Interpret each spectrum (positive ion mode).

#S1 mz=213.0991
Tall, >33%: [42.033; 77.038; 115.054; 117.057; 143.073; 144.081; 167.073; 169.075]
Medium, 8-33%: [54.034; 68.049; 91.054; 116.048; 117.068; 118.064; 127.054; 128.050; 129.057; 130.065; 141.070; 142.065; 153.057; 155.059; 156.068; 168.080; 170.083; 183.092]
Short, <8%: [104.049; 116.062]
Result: By mass alone: 144.081 C10H10N+, 130.065 C9H8N+, 115.054 C9H7+, 104.049 C7H6N+, 91.054 C7H7+, 77.038 C6H5+, 68.049 C4H6N+, 54.034 C3H4N+, 42.033 C2H4N+. Often a marker: 130.065 (indole methylene), 91.054 (benzyl or tropylium); isomers are possible. No formula scored well. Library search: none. Retention time: 277 s.

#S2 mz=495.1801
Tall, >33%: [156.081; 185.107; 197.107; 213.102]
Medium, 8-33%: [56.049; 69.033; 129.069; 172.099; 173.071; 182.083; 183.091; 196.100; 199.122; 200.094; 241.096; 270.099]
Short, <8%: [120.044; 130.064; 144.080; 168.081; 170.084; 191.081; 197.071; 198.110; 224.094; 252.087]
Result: By mass alone: 156.081 C11H10N+, 144.080 C10H10N+, 129.069 C10H9+, 56.049 C3H6N+. Formula candidates: C19H31N2O13+ (100% of fragment height). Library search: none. Retention time: 294 s.

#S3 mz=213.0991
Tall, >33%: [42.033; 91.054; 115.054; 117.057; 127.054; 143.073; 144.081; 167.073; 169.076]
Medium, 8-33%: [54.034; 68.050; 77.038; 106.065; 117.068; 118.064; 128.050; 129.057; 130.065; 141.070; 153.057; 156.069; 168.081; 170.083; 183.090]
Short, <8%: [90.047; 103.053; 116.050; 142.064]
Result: Tentative composition C8H13N4O3+. The call may need more than this one scan. Much of the strong signal is not assigned to this ion. Retention time: 275 s.

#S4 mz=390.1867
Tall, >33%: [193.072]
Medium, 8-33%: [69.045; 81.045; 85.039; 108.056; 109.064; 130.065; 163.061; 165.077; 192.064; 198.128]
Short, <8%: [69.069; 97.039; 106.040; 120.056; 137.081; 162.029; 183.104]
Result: By mass alone: 130.065 C9H8N+, 85.039 C3H5N2O+, 81.045 C4H5N2+, 69.045 C3H5N2+. No formula scored well. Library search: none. Retention time: 288 s.

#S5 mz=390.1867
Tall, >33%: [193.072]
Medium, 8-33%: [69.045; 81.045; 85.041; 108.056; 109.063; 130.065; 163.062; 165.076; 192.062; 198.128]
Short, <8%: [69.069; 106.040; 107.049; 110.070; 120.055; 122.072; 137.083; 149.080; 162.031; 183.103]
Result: By mass alone: 130.065 C9H8N+, 85.041 C3H5N2O+, 81.045 C4H5N2+, 69.069 C5H9+, 69.045 C3H5N2+. No formula scored well. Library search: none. Retention time: 291 s.

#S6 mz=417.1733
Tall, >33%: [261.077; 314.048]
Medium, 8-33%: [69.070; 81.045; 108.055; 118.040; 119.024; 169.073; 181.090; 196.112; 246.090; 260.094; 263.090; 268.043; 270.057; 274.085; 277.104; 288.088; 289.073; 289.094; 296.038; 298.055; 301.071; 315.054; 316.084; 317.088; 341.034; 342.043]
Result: By mass alone: 108.055 C5H6N3+, 81.045 C4H5N2+, 69.070 C5H9+. No formula scored well. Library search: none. Retention time: 288 s.

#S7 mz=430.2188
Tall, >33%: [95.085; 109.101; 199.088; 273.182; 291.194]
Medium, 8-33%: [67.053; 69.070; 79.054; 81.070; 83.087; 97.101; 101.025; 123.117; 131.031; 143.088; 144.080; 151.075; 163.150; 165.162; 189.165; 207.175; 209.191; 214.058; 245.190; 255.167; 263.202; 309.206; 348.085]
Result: By mass alone: 144.080 C10H10N+, 123.117 C9H15+, 109.101 C8H13+, 97.101 C7H13+, 95.085 C7H11+, 81.070 C6H9+, 79.054 C6H7+, 69.070 C5H9+. No formula scored well. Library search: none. Retention time: 296 s.

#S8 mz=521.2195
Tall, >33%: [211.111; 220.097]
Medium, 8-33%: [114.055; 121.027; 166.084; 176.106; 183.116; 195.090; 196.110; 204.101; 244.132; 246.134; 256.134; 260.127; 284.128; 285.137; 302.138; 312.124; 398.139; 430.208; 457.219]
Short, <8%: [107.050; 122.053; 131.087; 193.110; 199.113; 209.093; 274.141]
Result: By mass alone: 114.055 C5H8NO2+, 107.050 C7H7O+. No formula scored well. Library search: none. Retention time: 292 s.

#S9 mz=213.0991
Tall, >33%: [144.080 [C10H10N+ loss of C3H3NO]; 168.081 [C12H10N+ loss of CH3NO]; 185.108 [C12H13N2+ loss of CO]]
Short, <8%: [153.056; 158.096 [C11H12N+ loss of C2HNO]]
Result: Ion C13H13N2O+, likely [M+H]+ of C13H12N2O; structure open. Retention time: 280 s.

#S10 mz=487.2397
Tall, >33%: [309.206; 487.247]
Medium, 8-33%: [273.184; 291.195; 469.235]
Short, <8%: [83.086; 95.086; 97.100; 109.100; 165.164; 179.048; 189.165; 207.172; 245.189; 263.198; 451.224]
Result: By mass alone: 165.164 C12H21+, 109.100 C8H13+, 95.086 C7H11+, 83.086 C6H11+. No formula scored well. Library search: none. Retention time: 295 s.

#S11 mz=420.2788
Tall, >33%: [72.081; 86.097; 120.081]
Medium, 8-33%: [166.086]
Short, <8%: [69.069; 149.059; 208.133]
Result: By mass alone: 120.081 C8H10N+, 86.097 C5H12N+, 72.081 C4H10N+, 69.069 C5H9+. Often a marker: 120.081 (phenylalanine immonium), 86.097 (leucine or isoleucine immonium); isomers are possible. No formula scored well. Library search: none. Retention time: 296 s.

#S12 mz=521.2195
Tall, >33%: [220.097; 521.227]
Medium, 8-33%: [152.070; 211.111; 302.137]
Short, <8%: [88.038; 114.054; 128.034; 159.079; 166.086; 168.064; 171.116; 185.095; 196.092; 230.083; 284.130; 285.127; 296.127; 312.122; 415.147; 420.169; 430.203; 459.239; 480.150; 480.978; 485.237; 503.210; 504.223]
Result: By mass alone: 128.034 C5H6NO3+, 114.054 C5H8NO2+. No formula scored well. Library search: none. Retention time: 292 s.

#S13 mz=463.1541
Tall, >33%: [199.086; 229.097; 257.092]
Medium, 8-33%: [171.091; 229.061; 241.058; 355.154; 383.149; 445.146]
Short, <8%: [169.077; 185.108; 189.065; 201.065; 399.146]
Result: Neutral losses: H2O to 445.146. No formula scored well. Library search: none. Retention time: 285 s.

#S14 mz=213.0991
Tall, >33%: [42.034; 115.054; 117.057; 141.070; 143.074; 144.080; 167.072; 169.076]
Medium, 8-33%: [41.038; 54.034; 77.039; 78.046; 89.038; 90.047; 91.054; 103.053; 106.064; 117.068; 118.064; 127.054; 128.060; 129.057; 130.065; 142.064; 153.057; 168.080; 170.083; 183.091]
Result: By mass alone: 144.080 C10H10N+, 130.065 C9H8N+, 118.064 C8H8N+, 115.054 C9H7+, 103.053 C8H7+, 91.054 C7H7+, 89.038 C7H5+, 77.039 C6H5+, 54.034 C3H4N+, 42.034 C2H4N+, 41.038 C3H5+. No formula scored well. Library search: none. Retention time: 280 s.

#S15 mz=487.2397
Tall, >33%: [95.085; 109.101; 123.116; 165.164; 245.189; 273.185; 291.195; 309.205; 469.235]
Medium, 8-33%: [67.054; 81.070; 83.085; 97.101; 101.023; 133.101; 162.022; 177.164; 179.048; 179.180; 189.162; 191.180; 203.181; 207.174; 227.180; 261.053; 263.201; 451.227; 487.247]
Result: By mass alone: 165.164 C12H21+, 133.101 C10H13+, 123.116 C9H15+, 109.101 C8H13+, 101.023 C4H5O3+, 97.101 C7H13+, 95.085 C7H11+, 83.085 C6H11+, 81.070 C6H9+, 67.054 C5H7+. Formula candidates: C20H39O13+ (92% of fragment height). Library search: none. Retention time: 295 s.

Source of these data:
Organism: Penicillium atrosanguineum
MS platform: 6545 Q-TOF LC/MS
Preparation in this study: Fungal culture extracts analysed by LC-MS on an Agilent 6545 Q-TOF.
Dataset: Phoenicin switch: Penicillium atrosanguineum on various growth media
